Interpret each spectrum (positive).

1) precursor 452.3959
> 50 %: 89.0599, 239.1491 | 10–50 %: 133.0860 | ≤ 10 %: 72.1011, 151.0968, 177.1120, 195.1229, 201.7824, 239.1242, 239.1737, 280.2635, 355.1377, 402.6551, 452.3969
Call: [M+NH4]+ of C24H50O6; probably CCCCCCCCCCCCCCOCCOCCOCCOCCOCCO or a near isomer. Class: Organooxygen compounds. Confidence 0.74. Eluted at 11.4 min.
Candidates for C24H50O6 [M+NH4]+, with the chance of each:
- CCCCCCCCCCCCCCOCCOCCOCCOCCOCCO 0.74
- other 0.26
Annotated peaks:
- 151.0968 C6H15O4+
- 239.1491 C10H23O6+
- 452.3969 C24H54NO6+ precursor

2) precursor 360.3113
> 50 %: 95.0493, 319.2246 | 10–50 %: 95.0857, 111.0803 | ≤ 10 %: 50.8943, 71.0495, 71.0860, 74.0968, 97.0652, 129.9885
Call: Ion formula probably C20H42NO4+. This ion alone may not settle the call. Confidence 0.60. Eluted at 11.4 min.
Annotated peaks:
- 71.0495 C4H7O+
- 71.0860 C5H11+
- 74.0968 C4H12N+
- 95.0493 C6H7O+
- 95.0857 C7H11+
- 97.0652 C6H9O+
- 111.0803 C7H11O+

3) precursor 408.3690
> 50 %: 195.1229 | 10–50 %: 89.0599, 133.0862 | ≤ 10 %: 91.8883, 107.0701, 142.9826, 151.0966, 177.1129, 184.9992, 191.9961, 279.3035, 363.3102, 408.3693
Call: Ion C22H50NO5+, likely [M+NH4]+ of C22H46O5; structure open. Class: Organooxygen compounds. Confidence 0.84. Eluted at 11.5 min.
Candidates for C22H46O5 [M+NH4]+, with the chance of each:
- 2-[2-[2-(2-tetradecoxyethoxy)ethoxy]ethoxy]ethanol, CCCCCCCCCCCCCCOCCOCCOCCOCCO 0.30
- CCCCCCCCCCCCC(C)OCCOCCOCCOCCO (in silico) 0.03
- other 0.67
Annotated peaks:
- 151.0966 C6H15O4+
- 195.1229 C8H19O5+
- 408.3693 C22H50NO5+ precursor

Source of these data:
Acquired on: Q Exactive
Method: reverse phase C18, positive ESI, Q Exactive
Extract: methanol-water 1:1
Material: Ketchup
Project: Burger ingredients common human diet
